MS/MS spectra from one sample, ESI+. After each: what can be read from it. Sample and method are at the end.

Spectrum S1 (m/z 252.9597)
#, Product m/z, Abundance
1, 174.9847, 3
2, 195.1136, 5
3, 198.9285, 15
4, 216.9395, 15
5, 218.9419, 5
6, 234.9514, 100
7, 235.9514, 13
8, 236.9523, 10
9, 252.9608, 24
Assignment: Likely inorganic or metal-containing ion. Retention time: 119 s.

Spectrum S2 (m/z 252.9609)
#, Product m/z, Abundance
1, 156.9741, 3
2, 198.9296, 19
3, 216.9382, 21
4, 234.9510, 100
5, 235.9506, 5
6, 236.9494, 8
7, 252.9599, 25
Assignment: Likely inorganic or metal-containing ion. Retention time: 125 s.

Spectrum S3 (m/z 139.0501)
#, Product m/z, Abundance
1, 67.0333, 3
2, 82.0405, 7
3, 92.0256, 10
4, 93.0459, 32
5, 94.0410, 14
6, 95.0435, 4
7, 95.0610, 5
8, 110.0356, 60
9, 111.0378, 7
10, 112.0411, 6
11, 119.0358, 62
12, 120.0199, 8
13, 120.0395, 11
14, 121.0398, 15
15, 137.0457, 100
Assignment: Likely Urocanic acid, O=C(O)C=Cc1cnc[nH]1 (C6H6N2O2, [M+H]+). Some main peaks are unassigned, so the spectrum may be mixed. Retention time: 31 s.

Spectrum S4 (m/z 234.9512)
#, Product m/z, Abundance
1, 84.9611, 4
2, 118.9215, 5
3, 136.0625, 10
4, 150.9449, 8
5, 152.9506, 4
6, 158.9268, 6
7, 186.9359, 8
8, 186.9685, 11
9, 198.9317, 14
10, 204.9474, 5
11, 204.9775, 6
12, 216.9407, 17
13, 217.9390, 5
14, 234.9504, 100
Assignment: Likely inorganic or metal-containing ion. Retention time: 83 s.

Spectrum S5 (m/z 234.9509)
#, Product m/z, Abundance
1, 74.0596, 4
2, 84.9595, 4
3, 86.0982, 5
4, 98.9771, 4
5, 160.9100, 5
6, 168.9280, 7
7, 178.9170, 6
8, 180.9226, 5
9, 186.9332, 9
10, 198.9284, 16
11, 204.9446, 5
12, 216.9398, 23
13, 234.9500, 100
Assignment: Likely inorganic or metal-containing ion. Retention time: 100 s.

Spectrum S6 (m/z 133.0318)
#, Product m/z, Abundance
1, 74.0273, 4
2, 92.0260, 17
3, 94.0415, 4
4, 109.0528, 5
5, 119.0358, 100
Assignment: Best ion formula, uncertain: C5H9O2S+. Another ion of the same compound would help confirm this. Some main peaks are unassigned, so the spectrum may be mixed. Retention time: 23 s.

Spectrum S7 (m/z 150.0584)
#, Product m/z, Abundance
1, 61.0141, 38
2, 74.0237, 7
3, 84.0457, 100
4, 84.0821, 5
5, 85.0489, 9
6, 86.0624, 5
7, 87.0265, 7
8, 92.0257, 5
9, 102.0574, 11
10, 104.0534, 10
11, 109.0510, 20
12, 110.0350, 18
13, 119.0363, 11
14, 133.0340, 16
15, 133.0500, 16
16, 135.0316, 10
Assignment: Composition C5H12NO2S+; not identified further. This scan alone may not settle the call. Retention time: 21 s.

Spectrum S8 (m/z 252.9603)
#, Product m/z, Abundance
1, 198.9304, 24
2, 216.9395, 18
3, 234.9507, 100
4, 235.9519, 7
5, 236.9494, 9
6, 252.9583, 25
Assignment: Likely inorganic or metal-containing ion. Retention time: 5 s.

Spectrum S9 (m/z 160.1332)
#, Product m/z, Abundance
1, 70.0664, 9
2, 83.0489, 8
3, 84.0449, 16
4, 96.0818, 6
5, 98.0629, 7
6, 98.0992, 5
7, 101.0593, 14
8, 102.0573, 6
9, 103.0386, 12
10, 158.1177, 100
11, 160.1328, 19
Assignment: Composition C8H18NO2+; not identified further. Retention time: 20 s.

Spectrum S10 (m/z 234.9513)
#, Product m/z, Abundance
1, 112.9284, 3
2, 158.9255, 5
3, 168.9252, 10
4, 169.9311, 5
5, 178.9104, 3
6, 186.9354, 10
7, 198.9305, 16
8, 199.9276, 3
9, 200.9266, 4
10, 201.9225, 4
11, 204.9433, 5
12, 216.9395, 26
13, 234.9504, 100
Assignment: Likely inorganic or metal-containing ion. Retention time: 6 s.

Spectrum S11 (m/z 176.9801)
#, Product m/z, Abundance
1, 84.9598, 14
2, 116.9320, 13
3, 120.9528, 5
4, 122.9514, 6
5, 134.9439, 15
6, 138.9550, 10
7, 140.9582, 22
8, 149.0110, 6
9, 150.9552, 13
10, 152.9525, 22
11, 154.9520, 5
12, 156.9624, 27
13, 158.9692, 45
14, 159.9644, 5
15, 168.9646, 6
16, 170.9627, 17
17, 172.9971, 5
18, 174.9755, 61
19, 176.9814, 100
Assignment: Likely inorganic or metal-containing ion. Retention time: 11 s.

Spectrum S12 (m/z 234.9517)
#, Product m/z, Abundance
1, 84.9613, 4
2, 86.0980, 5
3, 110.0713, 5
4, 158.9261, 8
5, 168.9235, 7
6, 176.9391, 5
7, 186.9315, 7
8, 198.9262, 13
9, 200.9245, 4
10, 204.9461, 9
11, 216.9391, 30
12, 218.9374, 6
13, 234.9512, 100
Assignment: Likely inorganic or metal-containing ion. Retention time: 106 s.

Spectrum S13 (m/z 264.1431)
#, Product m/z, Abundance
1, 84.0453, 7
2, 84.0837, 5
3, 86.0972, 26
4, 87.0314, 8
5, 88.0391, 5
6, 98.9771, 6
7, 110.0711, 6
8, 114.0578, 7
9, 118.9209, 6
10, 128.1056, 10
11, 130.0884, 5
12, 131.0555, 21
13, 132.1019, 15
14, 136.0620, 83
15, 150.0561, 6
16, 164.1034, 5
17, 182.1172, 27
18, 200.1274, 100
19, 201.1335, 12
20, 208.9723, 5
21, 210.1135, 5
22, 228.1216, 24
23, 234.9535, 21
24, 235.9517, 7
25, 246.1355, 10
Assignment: Composition C11H22NO6+; not identified further. This scan alone may not settle the call. Retention time: 42 s.

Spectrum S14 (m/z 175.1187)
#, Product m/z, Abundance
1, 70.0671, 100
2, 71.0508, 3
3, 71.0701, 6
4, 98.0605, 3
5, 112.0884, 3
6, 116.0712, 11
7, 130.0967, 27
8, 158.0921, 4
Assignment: Likely Arginine, NC(N)=NCCCC(N)C(=O)O (C6H14N4O2, [M+H]+). Some main peaks are unassigned, so the spectrum may be mixed. Retention time: 15 s.

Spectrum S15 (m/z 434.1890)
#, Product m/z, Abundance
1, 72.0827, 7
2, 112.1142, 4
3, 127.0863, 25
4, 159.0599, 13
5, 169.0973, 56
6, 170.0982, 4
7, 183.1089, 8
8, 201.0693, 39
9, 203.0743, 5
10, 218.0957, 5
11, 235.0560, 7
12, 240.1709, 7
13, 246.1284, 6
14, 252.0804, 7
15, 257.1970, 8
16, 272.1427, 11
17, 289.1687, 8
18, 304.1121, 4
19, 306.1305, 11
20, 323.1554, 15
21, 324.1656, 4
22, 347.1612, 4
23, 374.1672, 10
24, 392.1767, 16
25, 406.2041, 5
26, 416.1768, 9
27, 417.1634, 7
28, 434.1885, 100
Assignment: Ion C17H32N5O4S2+, likely [M+H]+ of C17H31N5O4S2; structure open. This scan alone may not settle the call. Retention time: 104 s.
Peaks: 434.1885 precursor; 417.1634 C17H29N4O4S2+ (loss of NH3); 416.1768 C17H30N5O3S2+ (loss of H2O); 392.1767 C15H30N5O3S2+ (loss of C2H2O); 374.1672 C15H28N5O2S2+ (loss of C2H4O2); 323.1554 C12H27N4O2S2+; 306.1305 C12H24N3O2S2+; 289.1687 C12H25N4O2S+; 272.1427 C12H22N3O2S+; 257.1970 C12H25N4O2+; 252.0804 C11H14N3O2S+; 240.1709 C12H22N3O2+; 235.0560 C8H15N2O2S2+; 183.1089 C4H15N4O4+; 169.0973 C8H13N2O2+; 127.0863 C6H11N2O+

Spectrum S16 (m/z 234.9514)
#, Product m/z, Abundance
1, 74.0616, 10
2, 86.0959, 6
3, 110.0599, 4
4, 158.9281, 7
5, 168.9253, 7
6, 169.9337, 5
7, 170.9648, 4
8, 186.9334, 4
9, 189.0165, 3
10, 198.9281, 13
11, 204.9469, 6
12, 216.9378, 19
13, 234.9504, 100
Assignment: Likely inorganic or metal-containing ion. Retention time: 113 s.

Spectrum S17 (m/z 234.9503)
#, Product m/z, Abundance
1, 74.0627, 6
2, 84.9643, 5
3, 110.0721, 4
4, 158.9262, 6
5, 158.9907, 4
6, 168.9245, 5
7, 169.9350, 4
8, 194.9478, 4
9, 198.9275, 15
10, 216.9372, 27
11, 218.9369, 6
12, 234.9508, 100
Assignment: Likely inorganic or metal-containing ion. This scan alone may not settle the call. Retention time: 107 s.

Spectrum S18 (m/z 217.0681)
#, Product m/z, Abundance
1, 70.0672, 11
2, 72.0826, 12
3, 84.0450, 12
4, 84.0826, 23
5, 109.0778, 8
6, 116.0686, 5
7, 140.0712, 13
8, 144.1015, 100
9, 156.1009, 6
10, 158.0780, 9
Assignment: No confident match or formula. Retention time: 20 s.

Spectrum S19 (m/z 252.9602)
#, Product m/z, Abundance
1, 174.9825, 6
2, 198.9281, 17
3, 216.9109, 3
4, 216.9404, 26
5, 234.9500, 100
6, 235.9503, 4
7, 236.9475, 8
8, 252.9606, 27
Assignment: Likely inorganic or metal-containing ion. Retention time: 123 s.

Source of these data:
Organism: Mus musculus
MS platform: maXis
Preparation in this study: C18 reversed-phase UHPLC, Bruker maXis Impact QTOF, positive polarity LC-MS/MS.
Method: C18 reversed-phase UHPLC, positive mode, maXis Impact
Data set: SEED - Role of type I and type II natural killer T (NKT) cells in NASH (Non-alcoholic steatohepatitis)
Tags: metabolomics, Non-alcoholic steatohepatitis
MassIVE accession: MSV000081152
